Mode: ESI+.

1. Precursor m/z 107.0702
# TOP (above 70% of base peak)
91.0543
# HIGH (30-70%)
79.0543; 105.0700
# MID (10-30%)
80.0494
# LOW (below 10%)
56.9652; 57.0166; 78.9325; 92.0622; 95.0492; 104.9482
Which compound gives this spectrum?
Tentative composition C4H11O3+. This spectrum alone may not be enough to confirm it. Retention 534 s.

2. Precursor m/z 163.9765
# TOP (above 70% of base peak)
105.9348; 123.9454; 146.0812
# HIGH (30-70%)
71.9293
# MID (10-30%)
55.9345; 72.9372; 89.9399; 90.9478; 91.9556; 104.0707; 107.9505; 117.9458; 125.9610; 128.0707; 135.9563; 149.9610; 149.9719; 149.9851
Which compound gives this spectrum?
Reads as inorganic or metal-containing ion. Retention 535 s.

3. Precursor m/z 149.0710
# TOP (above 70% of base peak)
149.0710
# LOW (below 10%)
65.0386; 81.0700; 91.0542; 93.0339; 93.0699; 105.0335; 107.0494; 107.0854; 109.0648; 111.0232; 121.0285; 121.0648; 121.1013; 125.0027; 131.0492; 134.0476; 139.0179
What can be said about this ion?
Likely formula C8H8N2O ([M+H]+, ion C8H9N2O+). Retention 536 s.

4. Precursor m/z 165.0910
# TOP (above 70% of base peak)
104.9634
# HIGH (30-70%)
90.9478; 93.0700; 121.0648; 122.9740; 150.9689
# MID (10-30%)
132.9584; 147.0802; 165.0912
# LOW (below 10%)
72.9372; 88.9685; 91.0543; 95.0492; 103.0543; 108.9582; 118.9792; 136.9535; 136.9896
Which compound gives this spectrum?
Tentative composition C10H13O2+. Much of the strong signal is not assigned to this ion. Retention 536 s.

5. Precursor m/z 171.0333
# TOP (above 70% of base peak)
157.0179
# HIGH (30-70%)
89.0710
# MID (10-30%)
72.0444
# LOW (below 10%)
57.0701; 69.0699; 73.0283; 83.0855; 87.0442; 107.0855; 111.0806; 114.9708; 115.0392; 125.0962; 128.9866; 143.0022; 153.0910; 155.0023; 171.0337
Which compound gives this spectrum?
Reads as calcium adduct ion (CaC7H10NNa+). Retention 537 s.

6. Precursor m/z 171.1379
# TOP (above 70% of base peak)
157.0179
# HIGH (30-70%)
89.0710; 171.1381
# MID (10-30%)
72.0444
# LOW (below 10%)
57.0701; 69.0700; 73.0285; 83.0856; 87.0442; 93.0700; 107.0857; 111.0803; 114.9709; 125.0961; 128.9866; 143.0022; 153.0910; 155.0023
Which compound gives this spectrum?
Likely formula C10H18O2 ([M+H]+, ion C10H19O2+). Retention 538 s.

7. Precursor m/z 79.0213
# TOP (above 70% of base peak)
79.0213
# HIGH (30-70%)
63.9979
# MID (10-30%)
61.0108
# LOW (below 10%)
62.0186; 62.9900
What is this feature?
[M+H]+ of C2H6OS: Dimethyl sulfoxide, C[S+](C)[O-]. Retention 540 s.
Structure candidates for C2H6OS [M+H]+, most likely first: 0.90 Dimethyl sulfoxide, C[S+](C)[O-]; 0.10 something else

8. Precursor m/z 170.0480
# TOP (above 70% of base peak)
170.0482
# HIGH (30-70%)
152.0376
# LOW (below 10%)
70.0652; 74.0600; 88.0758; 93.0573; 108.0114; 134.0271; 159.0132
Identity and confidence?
Fragments: 152.0376 C4H10NO3S+, 134.0271 C4H8NO2S+, 108.0114 C2H6NO2S+, 70.0652 C4H8N+. [M+H]+ of C4H11NO4S; best candidate, uncertain: 2-(2-hydroxyethylamino)ethanesulfonic acid, O=S(=O)(O)CCNCCO. Class: Organic sulfonic acids and derivatives. Retention 542 s.
Structure candidates for C4H11NO4S [M+H]+, most likely first: 0.58 2-(2-hydroxyethylamino)ethanesulfonic acid, O=S(=O)(O)CCNCCO; 0.42 something else

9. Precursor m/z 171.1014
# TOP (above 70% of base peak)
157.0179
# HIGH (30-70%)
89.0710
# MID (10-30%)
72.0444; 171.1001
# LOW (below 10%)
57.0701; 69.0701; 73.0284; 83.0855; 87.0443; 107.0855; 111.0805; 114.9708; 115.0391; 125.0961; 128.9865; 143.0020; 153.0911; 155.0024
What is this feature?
Tentative composition C9H15O3+. Another ion of the same compound would help confirm this. Retention 542 s.

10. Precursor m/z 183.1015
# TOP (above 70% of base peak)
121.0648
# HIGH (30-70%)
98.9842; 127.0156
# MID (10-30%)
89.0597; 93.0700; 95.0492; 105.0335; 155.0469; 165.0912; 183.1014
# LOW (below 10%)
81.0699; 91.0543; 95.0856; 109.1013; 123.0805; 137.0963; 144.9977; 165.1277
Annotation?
Fragment formulas: 121.0648 C8H9O+, 105.0335 C7H5O+, 93.0700 C7H9+. Likely formula C10H14O3 ([M+H]+, ion C10H15O3+). Retention 544 s.
Structure candidates for C10H14O3 [M+H]+, most likely first: 0.22 2-(2-phenoxyethoxy)ethanol, OCCOCCOc1ccccc1; 0.78 something else

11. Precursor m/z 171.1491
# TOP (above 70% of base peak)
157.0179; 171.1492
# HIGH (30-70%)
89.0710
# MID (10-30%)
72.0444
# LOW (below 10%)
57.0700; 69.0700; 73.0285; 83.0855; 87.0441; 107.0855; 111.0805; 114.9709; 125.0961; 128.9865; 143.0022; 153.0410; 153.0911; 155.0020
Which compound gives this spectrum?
Fragments: 125.0961 C8H13O+, 89.0710 C3H9N2O+, 83.0855 C6H11+, 72.0444 C3H6NO+, 57.0700 C4H9+. Tentative composition C9H19N2O+. Retention 544 s.

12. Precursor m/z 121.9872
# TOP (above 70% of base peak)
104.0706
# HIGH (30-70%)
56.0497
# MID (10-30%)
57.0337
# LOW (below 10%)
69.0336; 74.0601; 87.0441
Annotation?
Unknown. Retention 544 s.

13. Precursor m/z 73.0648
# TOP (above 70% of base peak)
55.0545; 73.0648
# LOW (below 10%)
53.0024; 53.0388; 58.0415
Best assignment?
Likely formula C4H8O ([M+H]+, ion C4H9O+). Class: Organooxygen compounds. Retention 545 s.
Structure candidates for C4H8O [M+H]+, most likely first: 0.47 Butanone, CCC(C)=O; 0.11 2-methylpropanal, CC(C)C=O; 0.42 something else

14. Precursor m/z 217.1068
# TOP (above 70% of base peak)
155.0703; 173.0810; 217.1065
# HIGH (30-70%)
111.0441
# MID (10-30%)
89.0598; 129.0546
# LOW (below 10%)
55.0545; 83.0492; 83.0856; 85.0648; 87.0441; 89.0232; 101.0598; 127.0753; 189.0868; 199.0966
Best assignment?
[M+H]+ of C10H16O5; a weak lead is Lactone G (AA-DEG), O=C1CCCCC(=O)OCCOCCO1 or something close to it. Retention 547 s.
Structure candidates for C10H16O5 [M+H]+, most likely first: 0.48 Lactone G (AA-DEG), O=C1CCCCC(=O)OCCOCCO1; 0.52 something else

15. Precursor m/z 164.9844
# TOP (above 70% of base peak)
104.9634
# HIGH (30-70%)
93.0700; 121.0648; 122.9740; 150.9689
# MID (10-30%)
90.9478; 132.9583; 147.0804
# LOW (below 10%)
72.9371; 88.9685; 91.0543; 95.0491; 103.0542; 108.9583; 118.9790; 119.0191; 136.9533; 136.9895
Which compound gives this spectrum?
Reads as iron adduct ion (FeC3H9O4+). Retention 547 s.

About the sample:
Mass spectrometer: Q Exactive HF
Extract: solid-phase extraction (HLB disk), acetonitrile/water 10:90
Method: LC-HRMS Q Exactive HF, positive mode
Setting: river, Luxembourg monitoring
Material: river surface water
Title: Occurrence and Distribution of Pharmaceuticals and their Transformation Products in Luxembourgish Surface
